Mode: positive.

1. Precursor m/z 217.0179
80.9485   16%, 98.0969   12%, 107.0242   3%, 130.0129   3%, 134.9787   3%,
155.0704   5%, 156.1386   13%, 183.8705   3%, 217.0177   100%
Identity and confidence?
Likely inorganic or metal-containing ion. A better scan would help confirm this. Eluted at 1107 s.

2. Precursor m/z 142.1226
58.0659   60% C3H8N+ (loss of C5H8O), 60.0452   3%, 71.0611   9%, 72.0450   7% C3H6NO+ (loss of C5H10), 83.0496   2%,
83.0860   2%, 84.0813   97% C5H10N+ (loss of C3H6O), 85.0848   2%, 99.0809   3%, 142.1226   100% precursor
Best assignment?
Likely formula C8H15NO ([M+H]+, ion C8H16NO+). Eluted at 1107 s.

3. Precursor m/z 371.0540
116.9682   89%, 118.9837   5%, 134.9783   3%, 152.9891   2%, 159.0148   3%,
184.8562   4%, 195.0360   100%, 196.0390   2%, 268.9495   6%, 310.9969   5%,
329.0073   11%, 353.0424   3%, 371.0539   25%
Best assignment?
Likely metal adduct ion. Eluted at 1108 s.

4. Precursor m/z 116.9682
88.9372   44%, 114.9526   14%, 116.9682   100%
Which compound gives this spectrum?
Likely inorganic or metal-containing ion. Eluted at 1112 s.

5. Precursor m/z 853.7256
67.0550   10% C5H7+, 69.0706   10% C5H9+, 71.0863   8% C5H11+, 81.0705   13% C6H9+, 83.0861   9% C6H11+,
85.1018   6% C6H13+, 92.0205   3%, 93.0703   3% C7H9+, 94.8601   4%, 95.0860   16% C7H11+,
97.1016   6% C7H13+, 109.1016   7% C8H13+, 121.1013   4% C9H13+, 123.1171   4% C9H15+, 135.1169   4% C10H15+,
334.2504   3% C21H34O3+•, 549.4874   5% C33H66NaO4+, 551.4968   3%, 552.4979   4%, 554.4629   4%,
571.4712   4% C35H64NaO4+, 572.4796   5%, 575.5023   5% C35H68NaO4+, 577.5130   5%, 578.5164   3%,
579.5208   3%, 597.4838   4%, 853.7250   100% precursor
Which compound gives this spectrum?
Likely formula C53H98O6 ([M+Na]+, ion C53H98NaO6+). Eluted at 1112 s.

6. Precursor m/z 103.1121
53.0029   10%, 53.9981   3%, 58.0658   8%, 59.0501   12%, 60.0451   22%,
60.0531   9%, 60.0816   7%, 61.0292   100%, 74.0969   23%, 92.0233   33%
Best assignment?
Small ions: 74.0969 C4H12N+, 58.0658 C3H8N+. Eluted at 1113 s.

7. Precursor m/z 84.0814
53.0031   26%, 55.0551   100% C4H7+ (loss of CH3N), 56.0584   4%, 84.0813   22% precursor
Best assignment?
Ion formula probably C5H10N+. Eluted at 1115 s.

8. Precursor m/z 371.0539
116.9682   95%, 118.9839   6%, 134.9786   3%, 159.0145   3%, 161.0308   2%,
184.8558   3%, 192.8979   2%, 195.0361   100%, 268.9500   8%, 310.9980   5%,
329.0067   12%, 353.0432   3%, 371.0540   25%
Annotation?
Likely metal adduct ion. Eluted at 1116 s.

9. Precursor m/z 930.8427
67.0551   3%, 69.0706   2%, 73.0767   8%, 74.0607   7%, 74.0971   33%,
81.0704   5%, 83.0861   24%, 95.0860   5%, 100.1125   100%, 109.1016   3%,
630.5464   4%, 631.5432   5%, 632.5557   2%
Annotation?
Small ions: 100.1125 C6H14N+, 83.0861 C6H11+, 74.0971 C4H12N+, 74.0607 C3H8NO+, 73.0767 C3H9N2+. Eluted at 1116 s.

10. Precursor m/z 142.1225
58.0659   62% C3H8N+ (loss of C5H8O), 60.0452   2%, 67.0549   3%, 71.0611   11%, 72.0451   8% C3H6NO+ (loss of C5H10),
83.0497   3%, 83.0861   2%, 84.0814   100% C5H10N+ (loss of C3H6O), 85.0846   4%, 92.0238   2%,
99.0808   2%, 142.1226   98% precursor
Which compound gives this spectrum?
Likely formula C8H15NO ([M+H]+, ion C8H16NO+). Eluted at 1120 s.

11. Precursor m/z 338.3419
55.0550   13% C4H7+, 57.0708   20% C4H9+, 60.0815   11% C3H10N+, 67.0551   7% C5H7+, 69.0706   37% C5H9+,
71.0861   17% C5H11+, 81.0706   22% C6H9+, 83.0861   46% C6H11+, 92.0216   24%, 93.0704   13% C7H9+,
95.0860   27% C7H11+, 97.1017   29% C7H13+, 100.0761   13% C5H10NO+, 107.0857   7% C8H11+, 109.1015   16% C8H13+,
111.0806   5% C7H11O+, 111.1170   10% C8H15+, 114.0916   6% C6H12NO+, 121.1015   7% C9H13+, 123.0244   6%,
123.1169   7% C9H15+, 125.0963   11% C8H13O+, 135.1168   13% C10H15+, 163.1480   5% C12H19+, 303.3046   5% C22H39+ (loss of H2O + NH3),
310.1337   12%, 321.3148   16%, 338.3416   100% precursor
What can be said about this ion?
Likely formula C22H43NO ([M+H]+, ion C22H44NO+). Class: Fatty Acyls. Eluted at 1120 s.

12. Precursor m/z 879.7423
67.0549   10% C5H7+, 69.0705   5% C5H9+, 71.0863   5% C5H11+, 79.0548   3% C6H7+, 81.0705   13% C6H9+,
83.0860   6% C6H11+, 85.1018   3% C6H13+, 92.0185   2%, 92.0246   2%, 93.0703   4% C7H9+,
95.0859   12% C7H11+, 97.1017   4% C7H13+, 107.0860   2% C8H11+, 109.1014   5% C8H13+, 111.1172   2% C8H15+,
121.1014   3% C9H13+, 123.1176   2% C9H15+, 135.1173   2% C10H15+, 575.5010   4% C35H68NaO4+, 577.5142   5%,
579.5285   2%, 597.4849   3%, 599.5027   2% C37H68NaO4+, 601.5208   3% C39H69O4+, 623.4965   5%,
874.7866   3%, 875.7795   2%, 879.7400   100% precursor
What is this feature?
Likely formula C55H100O6 ([M+Na]+, ion C55H100NaO6+). Class: Glycerolipids. Eluted at 1121 s.

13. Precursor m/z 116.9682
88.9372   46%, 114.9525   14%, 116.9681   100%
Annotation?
Likely inorganic or metal-containing ion. Eluted at 1122 s.

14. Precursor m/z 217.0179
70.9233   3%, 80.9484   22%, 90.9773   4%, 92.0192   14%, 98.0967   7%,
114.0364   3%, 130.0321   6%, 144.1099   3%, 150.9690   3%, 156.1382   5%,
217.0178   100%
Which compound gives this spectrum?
Likely inorganic or metal-containing ion. A better scan would help confirm this. Eluted at 1122 s.

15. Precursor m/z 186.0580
74.0970   1%, 83.0858   1%, 84.0811   1%, 84.9603   1%, 88.0221   1% C3H6NS+ (loss of C5H6O2),
92.0233   1%, 93.0577   4% C6H7N+•, 106.0654   16% C7H8N+ (loss of CH4O2S), 126.0914   2% C7H12NO+ (loss of COS), 126.1275   1%,
130.1593   2%, 168.0473   4% C8H10NOS+ (loss of H2O), 186.0579   100% precursor
Annotation?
Ion formula probably C8H12NO2S+. Eluted at 1123 s.

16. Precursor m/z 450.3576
57.0708   4% C4H9+, 59.0612   26%, 60.0816   100%, 71.0862   10% C5H11+, 85.1015   5% C6H13+,
92.0217   5%, 149.0232   22% C8H5O3+, 150.0265   4%, 167.0337   3%
Best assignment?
Ion formula probably C27H48NO4+. This ion alone may not settle the call. Eluted at 1124 s.

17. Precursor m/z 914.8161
67.0549   55% C5H7+, 69.0706   38% C5H9+, 71.0862   18% C5H11+, 79.0548   21% C6H7+, 81.0705   74% C6H9+,
83.0861   33% C6H11+, 91.0546   10% C7H7+, 93.0703   27% C7H9+, 95.0859   72% C7H11+, 97.1016   22% C7H13+,
107.0859   17% C8H11+, 109.1015   35% C8H13+, 121.1013   23% C9H13+, 123.1169   12% C9H15+, 135.1168   17% C10H15+,
262.2524   19%, 264.2683   45%, 265.2729   22%, 334.2508   13% C21H34O3+•, 336.2480   14%,
601.5184   52%, 603.5353   12% C39H71O4+, 614.5283   15% C40H70O4+•, 615.5332   100%, 616.5288   43%,
617.5495   63%, 895.8639   15%, 914.8141   18% precursor
Annotation?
Composition C58H108NO6+; not identified further. Class: Glycerolipids. Eluted at 1125 s.

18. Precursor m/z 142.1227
58.0659   58% C3H8N+ (loss of C5H8O), 67.0549   2%, 71.0611   9%, 72.0451   8% C3H6NO+ (loss of C5H10), 84.0814   95% C5H10N+ (loss of C3H6O),
85.0845   2%, 92.0214   4%, 99.0808   3%, 142.1226   100% precursor
Annotation?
Likely formula C8H15NO ([M+H]+, ion C8H16NO+). Eluted at 1129 s.

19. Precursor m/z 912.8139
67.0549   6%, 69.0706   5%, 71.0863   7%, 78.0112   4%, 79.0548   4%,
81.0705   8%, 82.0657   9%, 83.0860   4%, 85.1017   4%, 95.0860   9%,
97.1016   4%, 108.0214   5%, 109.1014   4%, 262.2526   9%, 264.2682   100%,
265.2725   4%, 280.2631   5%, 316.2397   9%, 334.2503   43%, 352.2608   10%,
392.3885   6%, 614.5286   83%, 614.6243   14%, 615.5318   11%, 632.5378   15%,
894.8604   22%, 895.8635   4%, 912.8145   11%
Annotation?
Small ions: 95.0860 C7H11+, 82.0657 C5H8N+, 81.0705 C6H9+, 71.0863 C5H11+, 67.0549 C5H7+. Eluted at 1129 s.

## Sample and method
Species: Homo sapiens
Instrument: Q-Exactive MS
Study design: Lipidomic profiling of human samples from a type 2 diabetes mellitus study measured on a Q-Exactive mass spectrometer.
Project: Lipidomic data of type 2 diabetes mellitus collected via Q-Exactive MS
